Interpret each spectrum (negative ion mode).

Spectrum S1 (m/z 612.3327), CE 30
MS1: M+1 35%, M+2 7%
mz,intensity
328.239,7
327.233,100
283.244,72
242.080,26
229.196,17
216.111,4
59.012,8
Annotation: Tentatively the lipid LPC 22:6 (C30H50NO7P, [M+HCOO]-). (p = 0.63). RT 0.5 min.
Assigned peaks: m/z 59.012 C2H3O2- | m/z 229.196 C17H25-

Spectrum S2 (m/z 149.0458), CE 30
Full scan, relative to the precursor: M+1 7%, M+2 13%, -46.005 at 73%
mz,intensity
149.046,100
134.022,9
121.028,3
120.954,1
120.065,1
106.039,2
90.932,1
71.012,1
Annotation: Losses from the precursor: HNCO to 106.039. Candidate ion formulas, none certain: C6H5N4O- (score 0.84, explains 69%). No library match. RT 0.6 min.

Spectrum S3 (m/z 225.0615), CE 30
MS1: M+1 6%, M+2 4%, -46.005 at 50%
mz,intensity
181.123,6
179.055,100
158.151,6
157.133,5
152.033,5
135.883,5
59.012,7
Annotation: Ion formula probably C7H13O8-. Another ion of the same compound would help confirm this. (p = 0.74). RT 0.6 min.
Assigned peaks: m/z 59.012 C2H3O2- | m/z 179.055 C6H11O6- (loss of CH2O2)

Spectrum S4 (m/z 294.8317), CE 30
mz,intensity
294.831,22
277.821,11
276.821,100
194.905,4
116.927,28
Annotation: Reads as inorganic or metal-containing ion. (p = 0.80). RT 0.6 min.

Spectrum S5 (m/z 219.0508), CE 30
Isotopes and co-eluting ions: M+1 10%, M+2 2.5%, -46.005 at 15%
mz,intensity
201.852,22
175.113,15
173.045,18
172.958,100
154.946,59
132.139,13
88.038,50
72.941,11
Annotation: Losses from the precursor: CH2O2 to 173.045. Low-mass fragments fit 88.038 C3H6NO2-. No formula scored well. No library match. RT 0.6 min.

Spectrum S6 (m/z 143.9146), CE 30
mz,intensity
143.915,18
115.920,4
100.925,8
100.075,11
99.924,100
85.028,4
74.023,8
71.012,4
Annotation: Losses from the precursor: CO2 to 99.924. No formula scored well. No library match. The spectrum may be mixed. RT 0.7 min.

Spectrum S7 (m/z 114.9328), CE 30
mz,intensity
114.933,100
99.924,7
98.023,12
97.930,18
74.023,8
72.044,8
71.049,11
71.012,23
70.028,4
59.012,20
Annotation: No formula scored well. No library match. The spectrum may be mixed. RT 0.7 min.

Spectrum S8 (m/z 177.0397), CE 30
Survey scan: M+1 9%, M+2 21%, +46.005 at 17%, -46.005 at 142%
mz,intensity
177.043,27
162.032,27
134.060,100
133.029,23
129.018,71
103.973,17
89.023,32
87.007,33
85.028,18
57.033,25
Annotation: The ion is C6H9O6-. (p = 1.00). RT 0.7 min.
Assigned peaks: m/z 57.033 C3H5O- | m/z 85.028 C4H5O2- (loss of C2H4O4) | m/z 87.007 C3H3O3- (loss of C3H6O3) | m/z 89.023 C3H5O3- (loss of C3H4O3) | m/z 129.018 C5H5O4- (loss of CH4O2)

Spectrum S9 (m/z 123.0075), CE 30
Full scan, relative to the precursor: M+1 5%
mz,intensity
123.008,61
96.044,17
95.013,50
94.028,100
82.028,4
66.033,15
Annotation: Likely formula C6H4O3 ([M-H]-, ion C6H3O3-). RT 0.8 min.

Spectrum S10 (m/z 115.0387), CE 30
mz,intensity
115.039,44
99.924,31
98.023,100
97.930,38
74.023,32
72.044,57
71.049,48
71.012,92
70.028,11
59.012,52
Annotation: Losses from the precursor: CO2 to 71.049. Low-mass fragments fit 74.023 C2H4NO2-, 71.012 C3H3O2-, 70.028 C3H4NO-, 59.012 C2H3O2-. No formula scored well. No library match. The spectrum may be mixed. RT 0.9 min.

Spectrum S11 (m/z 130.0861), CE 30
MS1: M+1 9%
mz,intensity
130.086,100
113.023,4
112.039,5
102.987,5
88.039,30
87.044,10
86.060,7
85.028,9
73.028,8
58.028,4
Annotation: Likely formula C6H13NO2 ([M-H]-, ion C6H12NO2-). (p = 0.85). RT 0.9 min.
Assigned peaks: m/z 58.028 C2H4NO- (loss of C4H8O) | m/z 73.028 C3H5O2- (loss of C3H7N) | m/z 85.028 C4H5O2- (loss of C2H7N) | m/z 86.060 C4H8NO- (loss of C2H4O) | m/z 87.044 C4H7O2- (loss of C2H5N) | m/z 88.039 C3H6NO2- (loss of C3H6) | m/z 130.086 precursor

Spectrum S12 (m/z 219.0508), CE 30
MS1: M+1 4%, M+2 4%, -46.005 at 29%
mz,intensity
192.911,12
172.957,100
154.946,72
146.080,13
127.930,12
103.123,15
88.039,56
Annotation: Low-mass fragments fit 88.039 C3H6NO2-. No formula scored well. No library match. RT 1.0 min.

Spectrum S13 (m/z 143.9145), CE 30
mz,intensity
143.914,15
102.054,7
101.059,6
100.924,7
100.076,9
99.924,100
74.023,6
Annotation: Losses from the precursor: CO2 to 99.924. No formula scored well. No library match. The spectrum may be mixed. RT 1.1 min.

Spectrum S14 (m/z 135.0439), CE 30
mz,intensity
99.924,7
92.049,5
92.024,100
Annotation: Likely formula C8H8O2 ([M-H]-, ion C8H7O2-). The spectrum may be mixed. RT 1.1 min.

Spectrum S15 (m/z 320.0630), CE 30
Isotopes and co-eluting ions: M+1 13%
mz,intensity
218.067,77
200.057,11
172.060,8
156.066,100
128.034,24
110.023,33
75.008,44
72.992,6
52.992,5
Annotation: Candidate ion formulas, none certain: C11H14NO10- (score 0.53, explains 95%); C10H15N3O7P- (score 0.12, explains 95%). The first would be C11H15NO10 as [M-H]-. If C11H14NO10-: fragment formulas: 218.067 C8H12NO6-, 200.057 C8H10NO5-, 172.060 C7H10NO4-, 156.066 C7H10NO3-, 128.034 C5H6NO3-, 110.023 C5H4NO2-, 75.008 C2H3O3-, 72.992 C2HO3-. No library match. RT 1.1 min.

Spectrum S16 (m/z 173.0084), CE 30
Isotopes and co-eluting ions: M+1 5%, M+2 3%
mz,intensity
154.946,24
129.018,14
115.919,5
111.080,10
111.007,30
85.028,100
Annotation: Likely Aconitic acid, O=C(O)C=C(CC(=O)O)C(=O)O (C6H6O6, [M-H]-). (p = 0.78). RT 1.1 min.
Assigned peaks: m/z 85.028 C4H5O2- (loss of C2O4) | m/z 111.007 C5H3O3- (loss of CH2O3) | m/z 129.018 C5H5O4- (loss of CO2)
Candidates for C6H6O6 [M-H]-, with the chance of each: Aconitic acid, O=C(O)C=C(CC(=O)O)C(=O)O (0.78) | not listed (0.22)

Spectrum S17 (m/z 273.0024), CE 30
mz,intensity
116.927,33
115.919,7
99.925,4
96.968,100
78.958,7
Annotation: Likely formula C6H11O10P ([M-H]-, ion C6H10O10P-). (p = 0.73) The spectrum may be mixed. RT 1.1 min.
Assigned peaks: m/z 78.958 O3P- | m/z 96.968 H2O4P-
Candidates for C6H11O10P [M-H]-, with the chance of each: 2,3,4-trihydroxy-6-oxo-5-phosphonooxyhexanoic acid, O=CC(OP(=O)(O)O)C(O)C(O)C(O)C(=O)O (0.08) | glucuronic acid 1-phosphate, O=C(O)C1OC(OP(=O)(O)O)C(O)C(O)C1O (0.08) | 3,4,5-trihydroxy-6-oxo-2-phosphonooxyhexanoic acid, O=CC(O)C(O)C(O)C(OP(=O)(O)O)C(=O)O (0.06) | 4,5,6-trihydroxy-3-phosphonooxyoxane-2-carboxylic acid, O=C(O)C1OC(O)C(O)C(O)C1OP(=O)(O)O (0.06) | 6-phospho-2-dehydro-gluconate, O=C(O)C(=O)C(O)C(O)C(O)COP(=O)(O)O (0.06) | not listed (0.66)

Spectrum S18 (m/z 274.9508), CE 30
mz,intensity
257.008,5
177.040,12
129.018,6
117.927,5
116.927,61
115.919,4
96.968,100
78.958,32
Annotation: Reads as inorganic or metal-containing ion. (p = 0.80) The spectrum may be mixed. RT 1.1 min.

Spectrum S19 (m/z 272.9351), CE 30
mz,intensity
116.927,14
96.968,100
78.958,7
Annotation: Reads as inorganic or metal-containing ion. (p = 0.80) The spectrum may be mixed. RT 1.1 min.

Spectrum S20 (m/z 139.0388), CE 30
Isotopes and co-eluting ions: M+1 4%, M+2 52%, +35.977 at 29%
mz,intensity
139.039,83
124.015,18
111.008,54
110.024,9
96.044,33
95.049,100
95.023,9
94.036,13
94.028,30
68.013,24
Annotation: Ion formula probably C7H7O3-. (p = 0.70). RT 1.2 min.
Assigned peaks: m/z 95.049 C6H7O- (loss of CO2) | m/z 111.008 C5H3O3- (loss of C2H4) | m/z 139.039 precursor

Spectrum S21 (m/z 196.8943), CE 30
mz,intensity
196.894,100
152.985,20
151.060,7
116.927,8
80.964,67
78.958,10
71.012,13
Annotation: Reads as inorganic or metal-containing ion. (p = 0.80) The spectrum may be mixed. RT 1.2 min.

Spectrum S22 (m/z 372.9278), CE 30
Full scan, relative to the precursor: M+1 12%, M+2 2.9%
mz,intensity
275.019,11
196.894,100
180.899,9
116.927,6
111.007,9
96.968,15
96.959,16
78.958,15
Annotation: Reads as inorganic or metal-containing ion. (p = 0.80). RT 1.2 min.

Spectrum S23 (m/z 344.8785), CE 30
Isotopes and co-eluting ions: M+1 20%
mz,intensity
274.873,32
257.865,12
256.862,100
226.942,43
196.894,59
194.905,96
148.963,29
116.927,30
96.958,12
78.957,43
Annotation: Reads as inorganic or metal-containing ion. (p = 0.80). RT 1.2 min.

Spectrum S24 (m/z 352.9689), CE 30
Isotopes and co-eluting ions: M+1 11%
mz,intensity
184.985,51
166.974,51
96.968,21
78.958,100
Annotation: Ion formula probably C6H11O13P2-. (p = 0.64). RT 1.2 min.
Assigned peaks: m/z 78.958 O3P- | m/z 96.968 H2O4P- | m/z 166.974 C3H4O6P- | m/z 184.985 C3H6O7P-

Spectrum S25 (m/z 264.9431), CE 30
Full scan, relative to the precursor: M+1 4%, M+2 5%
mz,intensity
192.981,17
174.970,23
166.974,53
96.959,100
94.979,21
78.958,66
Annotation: Reads as inorganic or metal-containing ion. (p = 0.80). RT 1.2 min.

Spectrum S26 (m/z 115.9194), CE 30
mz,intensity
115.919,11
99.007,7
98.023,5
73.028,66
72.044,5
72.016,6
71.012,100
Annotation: No formula scored well. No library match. The spectrum may be mixed. RT 1.2 min.

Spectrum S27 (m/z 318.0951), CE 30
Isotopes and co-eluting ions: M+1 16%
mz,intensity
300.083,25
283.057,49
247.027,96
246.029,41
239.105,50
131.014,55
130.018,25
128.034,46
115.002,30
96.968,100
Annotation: Losses from the precursor: H2O to 300.083, H2O + NH3 to 283.057. Low-mass fragments fit 115.002 C4H3O4-. No formula scored well. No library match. RT 1.2 min.

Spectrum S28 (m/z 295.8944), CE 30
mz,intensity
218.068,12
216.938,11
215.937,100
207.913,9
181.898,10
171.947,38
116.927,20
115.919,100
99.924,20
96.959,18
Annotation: Reads as inorganic or metal-containing ion. (p = 0.80). RT 1.2 min.

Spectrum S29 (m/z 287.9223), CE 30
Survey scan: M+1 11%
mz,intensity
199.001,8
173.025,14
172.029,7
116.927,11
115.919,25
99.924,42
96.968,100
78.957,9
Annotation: Reads as inorganic or metal-containing ion. (p = 0.65). RT 1.2 min.

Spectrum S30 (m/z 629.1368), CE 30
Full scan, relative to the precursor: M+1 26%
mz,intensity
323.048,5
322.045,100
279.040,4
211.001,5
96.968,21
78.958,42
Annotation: Candidate ion formulas, none certain: C19H34O21P- (score 0.11, explains 100%). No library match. RT 1.2 min.

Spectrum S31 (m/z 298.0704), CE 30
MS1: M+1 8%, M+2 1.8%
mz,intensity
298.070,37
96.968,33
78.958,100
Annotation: Likely Phosphopantothenic acid, CC(C)(COP(=O)(O)O)C(O)C(=O)NCCC(=O)O (C9H18NO8P, [M-H]-). (p = 0.74). RT 1.3 min.
Assigned peaks: m/z 78.958 O3P- metaphosphate | m/z 96.968 H2O4P- dihydrogen phosphate | m/z 298.070 precursor
Candidates for C9H18NO8P [M-H]-, with the chance of each: Phosphopantothenic acid, CC(C)(COP(=O)(O)O)C(O)C(=O)NCCC(=O)O (0.74) | CC(NC(=O)C(O)C(C)(C)COP(=O)(O)O)C(=O)O (0.03) | not listed (0.23)

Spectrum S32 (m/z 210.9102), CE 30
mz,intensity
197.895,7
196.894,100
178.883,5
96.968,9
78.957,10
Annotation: Reads as inorganic or metal-containing ion. (p = 0.80). RT 1.3 min.

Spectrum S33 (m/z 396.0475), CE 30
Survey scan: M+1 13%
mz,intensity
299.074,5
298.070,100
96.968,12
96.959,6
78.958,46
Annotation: Losses from the precursor: H3PO4 to 298.070. No formula scored well. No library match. RT 1.3 min.

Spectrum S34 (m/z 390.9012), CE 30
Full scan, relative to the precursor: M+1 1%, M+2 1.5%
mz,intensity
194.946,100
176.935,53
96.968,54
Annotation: Reads as inorganic or metal-containing ion. (p = 0.80). RT 1.3 min.

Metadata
Source: Mus musculus
Mass spectrometer: Thermo Q Exactive Orbitrap
Study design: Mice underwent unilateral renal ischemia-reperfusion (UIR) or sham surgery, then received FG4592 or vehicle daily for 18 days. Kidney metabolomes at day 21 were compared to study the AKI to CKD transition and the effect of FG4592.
This injection: method: negative mode; material: kidney; strain: C57BL/6; treatment: sham surgery; time: day 21 after surgery
Project: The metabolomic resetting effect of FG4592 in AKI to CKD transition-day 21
